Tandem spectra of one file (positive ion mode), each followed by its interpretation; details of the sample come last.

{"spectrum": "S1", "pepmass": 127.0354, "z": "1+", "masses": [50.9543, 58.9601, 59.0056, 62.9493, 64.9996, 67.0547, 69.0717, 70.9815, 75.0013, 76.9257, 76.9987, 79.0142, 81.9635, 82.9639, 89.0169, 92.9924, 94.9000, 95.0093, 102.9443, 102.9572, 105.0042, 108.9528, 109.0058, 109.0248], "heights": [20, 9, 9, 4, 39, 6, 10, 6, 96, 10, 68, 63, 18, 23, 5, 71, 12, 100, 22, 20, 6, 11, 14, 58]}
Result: Probably not a sample metabolite as such: magnesium adduct ion, MgC3H7N2O2+. It comes off at 498 s.

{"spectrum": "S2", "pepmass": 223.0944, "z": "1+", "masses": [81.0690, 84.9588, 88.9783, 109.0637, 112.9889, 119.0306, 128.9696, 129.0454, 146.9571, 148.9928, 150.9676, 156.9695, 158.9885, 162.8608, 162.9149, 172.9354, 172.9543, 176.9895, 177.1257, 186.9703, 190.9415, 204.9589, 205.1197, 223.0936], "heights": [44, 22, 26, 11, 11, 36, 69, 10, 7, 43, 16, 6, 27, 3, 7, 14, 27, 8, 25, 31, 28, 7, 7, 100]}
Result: Best ion formula, uncertain: C10H16NaO4+. This spectrum alone may not be enough to confirm it. Some main peaks are unassigned, so the spectrum may be mixed. It comes off at 501 s.

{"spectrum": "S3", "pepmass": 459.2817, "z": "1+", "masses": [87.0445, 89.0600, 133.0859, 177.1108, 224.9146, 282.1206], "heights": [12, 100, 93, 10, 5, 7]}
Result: Likely decaethylene glycol, OCCOCCOCCOCCOCCOCCOCCOCCOCCOCCO (C20H42O11, [M+H]+). Class: Organooxygen compounds. It comes off at 503 s.
Peak formulas, by exact mass: m/z 87.0445 C4H7O2+; m/z 89.0600 C4H9O2+; m/z 133.0859 C6H13O3+
Structure candidates for C20H42O11 [M+H]+, most likely first: decaethylene glycol, OCCOCCOCCOCCOCCOCCOCCOCCOCCOCCO: 0.90; not listed: 0.10

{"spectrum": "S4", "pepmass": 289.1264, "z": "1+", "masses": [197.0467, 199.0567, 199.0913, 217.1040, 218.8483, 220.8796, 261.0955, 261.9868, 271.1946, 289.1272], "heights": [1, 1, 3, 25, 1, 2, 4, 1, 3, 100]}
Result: Neutral losses: C2H4 to 261.0955. Candidate ion formulas, none certain: C17H21O2S+ (score 0.39, explains 43%). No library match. It comes off at 504 s.

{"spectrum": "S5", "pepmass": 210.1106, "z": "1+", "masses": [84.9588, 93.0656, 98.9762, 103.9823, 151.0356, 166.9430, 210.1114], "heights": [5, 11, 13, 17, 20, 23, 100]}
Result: Best ion formula, uncertain: C9H17NNaO3+. This ion alone may not settle the call. It comes off at 507 s.

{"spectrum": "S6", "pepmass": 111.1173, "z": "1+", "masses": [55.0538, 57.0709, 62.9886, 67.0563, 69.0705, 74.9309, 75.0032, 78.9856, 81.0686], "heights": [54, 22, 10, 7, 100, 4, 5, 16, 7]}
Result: C8H15+; most likely C8H16O as [M+H-H2O]+. No structure assigned. This scan alone may not settle the call. It comes off at 508 s.
Peak formulas, by exact mass: m/z 55.0538 C4H7+; m/z 57.0709 C4H9+; m/z 69.0705 C5H9+

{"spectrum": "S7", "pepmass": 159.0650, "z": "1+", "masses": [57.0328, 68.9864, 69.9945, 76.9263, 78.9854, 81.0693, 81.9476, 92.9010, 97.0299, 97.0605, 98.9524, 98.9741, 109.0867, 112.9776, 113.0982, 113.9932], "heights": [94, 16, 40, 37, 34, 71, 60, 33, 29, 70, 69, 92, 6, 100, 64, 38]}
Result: Best ion formula, uncertain: C7H11O4+. This scan alone may not settle the call. Some main peaks are unassigned, so the spectrum may be mixed. It comes off at 511 s.

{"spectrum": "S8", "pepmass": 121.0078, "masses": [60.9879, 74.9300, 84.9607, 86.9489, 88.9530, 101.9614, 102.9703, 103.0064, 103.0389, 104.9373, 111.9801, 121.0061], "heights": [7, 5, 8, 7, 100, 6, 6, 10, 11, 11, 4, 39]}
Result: Likely inorganic or metal-containing ion. It comes off at 517 s.

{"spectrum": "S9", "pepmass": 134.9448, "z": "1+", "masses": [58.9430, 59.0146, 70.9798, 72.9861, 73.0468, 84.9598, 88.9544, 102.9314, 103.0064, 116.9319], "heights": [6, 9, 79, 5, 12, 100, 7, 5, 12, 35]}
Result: Likely inorganic or metal-containing ion. It comes off at 518 s.

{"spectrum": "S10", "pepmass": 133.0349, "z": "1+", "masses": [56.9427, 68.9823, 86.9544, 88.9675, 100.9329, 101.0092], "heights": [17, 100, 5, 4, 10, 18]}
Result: Probably not a sample metabolite as such: magnesium adduct ion, MgC3H9O4+. It comes off at 519 s.

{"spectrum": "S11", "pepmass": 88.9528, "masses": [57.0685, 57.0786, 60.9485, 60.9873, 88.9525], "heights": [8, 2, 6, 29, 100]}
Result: Likely inorganic or metal-containing ion. It comes off at 520 s.

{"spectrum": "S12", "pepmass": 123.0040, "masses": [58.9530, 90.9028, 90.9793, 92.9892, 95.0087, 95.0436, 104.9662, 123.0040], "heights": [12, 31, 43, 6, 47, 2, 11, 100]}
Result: Likely inorganic or metal-containing ion. It comes off at 520 s.

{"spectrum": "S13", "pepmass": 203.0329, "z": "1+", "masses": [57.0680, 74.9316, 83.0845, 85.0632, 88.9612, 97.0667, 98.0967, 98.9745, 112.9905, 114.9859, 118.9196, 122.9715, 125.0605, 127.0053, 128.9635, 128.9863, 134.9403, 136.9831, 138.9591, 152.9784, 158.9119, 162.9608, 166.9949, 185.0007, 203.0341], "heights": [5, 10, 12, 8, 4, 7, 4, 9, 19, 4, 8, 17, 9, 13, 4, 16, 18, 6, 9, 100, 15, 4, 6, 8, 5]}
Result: Likely inorganic or metal-containing ion. This scan alone may not settle the call. It comes off at 526 s.

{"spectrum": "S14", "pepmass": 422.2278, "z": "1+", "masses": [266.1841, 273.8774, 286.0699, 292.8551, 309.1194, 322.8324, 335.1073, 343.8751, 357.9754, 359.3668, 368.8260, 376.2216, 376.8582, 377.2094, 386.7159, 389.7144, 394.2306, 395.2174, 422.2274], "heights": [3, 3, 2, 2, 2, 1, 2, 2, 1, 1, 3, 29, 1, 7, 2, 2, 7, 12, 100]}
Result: Neutral losses: HCN to 395.2174, CO to 394.2306, CH2O2 to 376.2216. Candidate ion formulas, none certain: C21H32N3O6+ (score 0.12, explains 44%). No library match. It comes off at 532 s.

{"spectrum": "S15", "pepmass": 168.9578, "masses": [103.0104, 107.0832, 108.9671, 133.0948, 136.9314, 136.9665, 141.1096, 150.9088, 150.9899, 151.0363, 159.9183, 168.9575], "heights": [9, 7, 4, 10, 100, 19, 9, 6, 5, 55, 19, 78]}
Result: Likely inorganic or metal-containing ion. This scan alone may not settle the call. It comes off at 533 s.

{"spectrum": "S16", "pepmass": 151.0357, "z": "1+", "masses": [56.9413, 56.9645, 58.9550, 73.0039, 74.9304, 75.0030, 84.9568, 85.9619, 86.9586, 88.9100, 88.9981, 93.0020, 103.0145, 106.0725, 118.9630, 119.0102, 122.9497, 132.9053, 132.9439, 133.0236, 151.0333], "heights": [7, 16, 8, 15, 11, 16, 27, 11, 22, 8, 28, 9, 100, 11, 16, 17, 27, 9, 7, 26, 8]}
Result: Neutral losses: H2O to 133.0236, CH4O to 119.0102. Candidate ion formulas, none certain: C3H7N2O5+ (score 0.38, explains 29%). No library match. It comes off at 539 s.

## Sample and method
Organism or sample type: Mus musculus
Mass spectrometer: 6545 Q-TOF LC/MS
Sample: treatment: ARDS, sham treatment; health: ARDS; latitude and longitude as deposited: 40.00 N, 83.02 W; extract: chloroform-methanol-water (1:3:1); material: bronchoalveolar lavage fluid
Project: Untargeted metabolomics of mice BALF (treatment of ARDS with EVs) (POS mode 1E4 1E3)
